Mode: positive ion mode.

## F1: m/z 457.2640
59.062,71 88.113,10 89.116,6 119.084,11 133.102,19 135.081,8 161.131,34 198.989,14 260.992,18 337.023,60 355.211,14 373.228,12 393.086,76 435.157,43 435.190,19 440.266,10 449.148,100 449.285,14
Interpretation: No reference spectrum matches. No formula scored well. Fragments with one fitting formula: 133.102 C10H13+, 88.113 C5H14N+. RT = 0.9 min

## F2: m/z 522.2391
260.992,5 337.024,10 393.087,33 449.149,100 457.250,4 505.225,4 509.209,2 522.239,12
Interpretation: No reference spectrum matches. Ranked ion formulas (unconfirmed): C23H40NO10S+ 0.17. RT = 0.9 min

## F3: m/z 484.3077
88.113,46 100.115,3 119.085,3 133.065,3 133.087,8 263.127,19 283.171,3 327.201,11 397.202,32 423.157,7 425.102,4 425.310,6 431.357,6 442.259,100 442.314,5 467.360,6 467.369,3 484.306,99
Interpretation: Tentative composition C29H42NO5+. The call may need more than this one scan. RT = 1.0 min.
Peaks:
  484.306: C29H42NO5+ precursor
  442.259: C26H36NO5+ (C3H6 lost)
  397.202: C24H29O5+ (C5H13N lost)
  263.127: C15H19O4+
  88.113: C5H14N+

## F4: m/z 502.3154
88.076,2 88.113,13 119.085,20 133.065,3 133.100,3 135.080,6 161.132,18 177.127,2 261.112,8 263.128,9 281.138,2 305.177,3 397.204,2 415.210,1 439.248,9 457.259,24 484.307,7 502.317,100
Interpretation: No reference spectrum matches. Ranked ion formulas (unconfirmed): C29H44NO6+ 0.81; C27H45NNaO6+ 0.17. If C29H44NO6+: fragment formulas: 484.307 C29H42NO5+, 457.259 C27H37O6+, 439.248 C27H35O5+, 415.210 C24H31O6+, 305.177 C18H25O4+, 281.138 C15H21O5+, 263.128 C15H19O4+, 261.112 C15H17O4+, 177.127 C12H17O+, 161.132 C12H17+, 135.080 C9H11O+, 133.100 C10H13+, 133.065 C9H9O+, 119.085 C9H11+, 88.113 C5H14N+, 88.076 C4H10NO+. Precursor loses C2H7N to 457.259. RT = 1.0 min

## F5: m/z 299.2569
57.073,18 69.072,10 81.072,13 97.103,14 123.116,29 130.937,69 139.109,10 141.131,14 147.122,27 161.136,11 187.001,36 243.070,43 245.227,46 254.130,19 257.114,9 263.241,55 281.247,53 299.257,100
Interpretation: Ion formula C18H35O3+; adduct and structure open. A better scan would help confirm this. Much of the strong signal is not assigned to this ion. RT = 1.0 min

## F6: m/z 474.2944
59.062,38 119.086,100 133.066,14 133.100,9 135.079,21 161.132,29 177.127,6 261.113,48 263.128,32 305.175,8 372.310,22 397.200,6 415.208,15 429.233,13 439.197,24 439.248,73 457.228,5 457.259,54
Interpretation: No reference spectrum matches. No formula scored well. Precursor loses C2H7N to 429.233. Fragments with one fitting formula: 119.086 C9H11+. RT = 1.1 min

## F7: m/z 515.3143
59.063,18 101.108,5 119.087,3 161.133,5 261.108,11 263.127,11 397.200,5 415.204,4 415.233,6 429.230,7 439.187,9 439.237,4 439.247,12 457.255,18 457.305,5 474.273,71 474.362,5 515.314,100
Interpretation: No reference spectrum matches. No formula scored well. Fragments with one fitting formula: 161.133 C12H17+, 101.108 C5H13N2+. RT = 1.1 min

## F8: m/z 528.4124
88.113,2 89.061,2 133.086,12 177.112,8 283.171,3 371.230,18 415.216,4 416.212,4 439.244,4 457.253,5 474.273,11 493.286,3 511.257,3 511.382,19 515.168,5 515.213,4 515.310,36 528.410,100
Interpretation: Tentative composition C26H58NO9+. RT = 1.1 min

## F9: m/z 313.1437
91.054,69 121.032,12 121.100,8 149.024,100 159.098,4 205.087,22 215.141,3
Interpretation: Likely Benzyl butyl phthalate, CCCCOC(=O)c1ccccc1C(=O)OCc1ccccc1 or a close isomer (C19H20O4, [M+H]+). Class: Benzene and substituted derivatives. RT = 1.1 min.
Peaks:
  205.087: C12H13O3+
  149.024: C8H5O3+
  121.100: C9H13+
  91.054: C7H7+
Ranked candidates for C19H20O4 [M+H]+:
  Benzyl butyl phthalate, CCCCOC(=O)c1ccccc1C(=O)OCc1ccccc1 0.45
  none of these 0.55

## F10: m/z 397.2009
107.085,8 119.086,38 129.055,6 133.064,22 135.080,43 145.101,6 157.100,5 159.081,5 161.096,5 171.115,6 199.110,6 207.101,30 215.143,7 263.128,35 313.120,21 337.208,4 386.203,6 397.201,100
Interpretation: Tentative composition C24H29O5+. RT = 1.1 min.
Peaks:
  397.201: C24H29O5+ precursor
  313.120: C22H17O2+ (C2H12O3 lost)
  263.128: C15H19O4+
  215.143: C15H19O+
  207.101: C12H15O3+
  199.110: C14H15O+
  161.096: C11H13O+
  159.081: C11H11O+
  157.100: C12H13+
  145.101: C11H13+
  135.080: C9H11O+
  133.064: C9H9O+
  129.055: C6H9O3+
  119.086: C9H11+
  107.085: C8H11+
Ranked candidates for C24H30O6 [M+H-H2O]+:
  Dimethyldibenzylidene sorbitol, Cc1ccc(C2OC3COC(c4ccc(C)c(C)c4)OC3C(C(O)CO)O2)cc1C 0.10
  Cc1cc(C)cc(C2OC3COC(c4cc(C)cc(C)c4)OC3C(C(O)CO)O2)c1 0.03
  none of these 0.87

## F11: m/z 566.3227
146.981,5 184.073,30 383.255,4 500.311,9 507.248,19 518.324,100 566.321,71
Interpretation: Ion C28H50NNaO7P+, likely [M+Na]+ of C28H50NO7P; structure open. Class: Glycerophospholipids. A better scan would help confirm this. RT = 1.1 min.
Peaks:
  566.321: C28H50NNaO7P+ precursor
  507.248: C25H41NaO7P+ (C3H9N lost)
  146.981: C2H5NaO4P+

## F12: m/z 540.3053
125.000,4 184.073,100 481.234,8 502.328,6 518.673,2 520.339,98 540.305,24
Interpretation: Tentative composition C26H48NNaO7P+. Class: Glycerophospholipids. RT = 1.1 min.
Peaks:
  540.305: C26H48NNaO7P+ precursor
  481.234: C23H39NaO7P+ (C3H9N lost)

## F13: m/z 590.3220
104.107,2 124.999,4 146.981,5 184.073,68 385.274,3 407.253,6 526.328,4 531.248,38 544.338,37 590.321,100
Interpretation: Tentative composition C30H50NNaO7P+. RT = 1.1 min.
Peaks:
  590.321: C30H50NNaO7P+ precursor
  531.248: C27H41NaO7P+ (C3H9N lost)
  146.981: C2H5NaO4P+

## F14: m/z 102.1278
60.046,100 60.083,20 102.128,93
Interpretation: Tentative composition C6H16N+. RT = 1.2 min

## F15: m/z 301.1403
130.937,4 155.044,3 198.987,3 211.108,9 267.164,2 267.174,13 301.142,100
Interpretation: Tentative composition C16H22NaO4+. May be an in-source fragment. RT = 1.2 min

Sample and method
Species: Mus musculus
Sample metadata: treatment: maternal control diet plus BPA; time: 10 months; material: plasma
Title: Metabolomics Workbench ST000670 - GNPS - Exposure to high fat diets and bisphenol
